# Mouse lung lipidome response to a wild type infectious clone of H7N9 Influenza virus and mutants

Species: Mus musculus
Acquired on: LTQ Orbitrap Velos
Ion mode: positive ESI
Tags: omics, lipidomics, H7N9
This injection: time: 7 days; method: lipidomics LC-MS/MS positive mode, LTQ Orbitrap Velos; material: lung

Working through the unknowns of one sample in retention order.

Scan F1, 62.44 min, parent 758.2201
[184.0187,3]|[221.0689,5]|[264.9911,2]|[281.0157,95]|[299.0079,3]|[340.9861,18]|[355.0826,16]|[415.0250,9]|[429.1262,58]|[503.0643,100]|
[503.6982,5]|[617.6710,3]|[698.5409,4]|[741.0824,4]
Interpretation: Likely siloxane background ion. A better scan would help confirm this. (p = 0.93)

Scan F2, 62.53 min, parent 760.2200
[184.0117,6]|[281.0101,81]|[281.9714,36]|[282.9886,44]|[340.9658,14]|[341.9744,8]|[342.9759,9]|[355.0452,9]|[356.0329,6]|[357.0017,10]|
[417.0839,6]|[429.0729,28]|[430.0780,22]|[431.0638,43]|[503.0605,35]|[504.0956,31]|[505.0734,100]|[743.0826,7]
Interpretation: Likely siloxane background ion. A better scan would help confirm this. (p = 0.93)

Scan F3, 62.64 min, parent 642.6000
[95.0847,6] (C7H11+)|[100.1123,11]|[250.2520,9] (C17H32N+)|[253.0577,6]|[262.2531,100] (C18H32N+)|[264.2672,11]|[276.2665,7]|[280.2631,20] (C18H34NO+)|[292.3030,8]|[311.2960,6] (C20H39O2+)|
[312.2969,6]|[340.2898,10]|[342.3080,7]|[369.2985,15]|[383.3147,9]|[537.4839,6]|[607.5592,13]|[624.6130,7]
Interpretation: Best ion formula, uncertain: C39H80NO5+. A better scan would help confirm this. (p = 0.66)

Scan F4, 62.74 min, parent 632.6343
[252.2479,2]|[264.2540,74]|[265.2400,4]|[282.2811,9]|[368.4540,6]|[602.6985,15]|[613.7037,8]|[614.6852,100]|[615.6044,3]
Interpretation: The ion is C42H82NO2+. A better scan would help confirm this. Much of the strong signal is not assigned to this ion.

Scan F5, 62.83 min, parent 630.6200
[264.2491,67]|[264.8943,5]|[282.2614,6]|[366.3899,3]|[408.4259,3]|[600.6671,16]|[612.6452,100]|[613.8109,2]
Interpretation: The ion is C42H80NO2+. A better scan would help confirm this. Much of the strong signal is not assigned to this ion.

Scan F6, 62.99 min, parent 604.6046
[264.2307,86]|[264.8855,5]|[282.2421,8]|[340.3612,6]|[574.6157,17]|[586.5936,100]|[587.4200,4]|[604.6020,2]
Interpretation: Best ion formula, uncertain: C40H78NO2+.

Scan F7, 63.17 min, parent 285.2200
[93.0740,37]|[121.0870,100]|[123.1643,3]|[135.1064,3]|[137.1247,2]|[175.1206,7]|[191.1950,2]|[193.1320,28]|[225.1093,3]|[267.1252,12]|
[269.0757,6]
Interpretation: The ion is C20H29O+. A better scan would help confirm this. Much of the strong signal is not assigned to this ion.

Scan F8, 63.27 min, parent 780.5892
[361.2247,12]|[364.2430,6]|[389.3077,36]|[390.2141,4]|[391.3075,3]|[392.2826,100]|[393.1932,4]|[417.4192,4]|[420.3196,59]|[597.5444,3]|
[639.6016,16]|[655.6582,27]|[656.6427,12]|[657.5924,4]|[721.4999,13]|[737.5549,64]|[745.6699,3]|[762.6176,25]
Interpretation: Best ion formula, uncertain: C45H83NO7P+.

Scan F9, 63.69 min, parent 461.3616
[100.1123,4]|[149.0233,100] (C8H5O3+)|[172.2097,2]|[247.9739,3]|[255.1202,3]|[270.8366,2]|[330.0776,3]|[361.7140,2]|[361.8141,3]|[364.6750,3]|
[367.2309,3]|[387.1726,4]
Interpretation: Likely formula C29H48O4 ([M+H]+, ion C29H49O4+). Likely class: Benzene and substituted derivatives. (p = 0.91).
Candidates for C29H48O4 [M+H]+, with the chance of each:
1-O-decyl 2-O-undecyl benzene-1,2-dicarboxylate, CCCCCCCCCCCOC(=O)c1ccccc1C(=O)OCCCCCCCCCC, p=16%
2-henicosoxycarbonylbenzoic acid, CCCCCCCCCCCCCCCCCCCCCOC(=O)c1ccccc1C(=O)O, p=10%
2-O-heptan-2-yl 1-O-tetradecyl benzene-1,2-dicarboxylate, CCCCCCCCCCCCCCOC(=O)c1ccccc1C(=O)OC(C)CCCCC, p=3%
not listed, p=71%

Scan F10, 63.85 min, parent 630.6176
[250.2532,12] (C17H32N+)|[262.2534,100] (C18H32N+)|[264.2689,6] (C18H34N+)|[280.2639,17] (C18H34NO+)|[368.3895,2]|[612.6089,2]
Interpretation: A weak lead: Cer 42:2;O2, C42H81NO3, [M+H-H2O]+. (p = 0.65)

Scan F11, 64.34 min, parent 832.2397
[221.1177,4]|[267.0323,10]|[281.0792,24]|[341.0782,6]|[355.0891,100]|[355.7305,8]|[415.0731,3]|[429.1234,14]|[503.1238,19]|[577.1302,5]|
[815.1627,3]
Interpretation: Likely siloxane background ion. A better scan would help confirm this. (p = 0.93)

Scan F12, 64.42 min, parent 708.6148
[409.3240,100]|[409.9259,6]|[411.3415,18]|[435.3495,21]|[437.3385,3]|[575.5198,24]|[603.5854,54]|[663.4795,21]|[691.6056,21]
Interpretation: The ion is C43H82NO6+. A better scan would help confirm this. Much of the strong signal is not assigned to this ion.

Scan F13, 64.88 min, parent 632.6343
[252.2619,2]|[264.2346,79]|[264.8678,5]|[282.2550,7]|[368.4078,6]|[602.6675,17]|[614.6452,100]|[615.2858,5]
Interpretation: The ion is C42H82NO2+. A better scan would help confirm this. Much of the strong signal is not assigned to this ion.

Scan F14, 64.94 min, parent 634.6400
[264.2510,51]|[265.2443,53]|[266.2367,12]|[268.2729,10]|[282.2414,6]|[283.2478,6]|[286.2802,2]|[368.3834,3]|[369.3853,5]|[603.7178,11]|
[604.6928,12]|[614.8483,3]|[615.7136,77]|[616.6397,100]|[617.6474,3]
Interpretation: Best ion formula, uncertain: C42H82NO2+. The selected precursor is its M+2 isotope peak.

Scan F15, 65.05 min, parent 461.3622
[90.0907,2]|[95.0851,3]|[109.1023,3]|[149.0234,100] (C8H5O3+)|[151.9769,2]|[164.9704,2]|[195.0985,3]|[240.1130,3]|[255.1207,4]|[260.8238,2]|
[376.6642,3]|[389.2467,3]
Interpretation: Likely formula C29H48O4 ([M+H]+, ion C29H49O4+). Likely class: Benzene and substituted derivatives. A better scan would help confirm this. (p = 0.91).
Candidates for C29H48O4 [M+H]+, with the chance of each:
1-O-decyl 2-O-undecyl benzene-1,2-dicarboxylate, CCCCCCCCCCCOC(=O)c1ccccc1C(=O)OCCCCCCCCCC, p=21%
2-henicosoxycarbonylbenzoic acid, CCCCCCCCCCCCCCCCCCCCCOC(=O)c1ccccc1C(=O)O, p=10%
not listed, p=69%
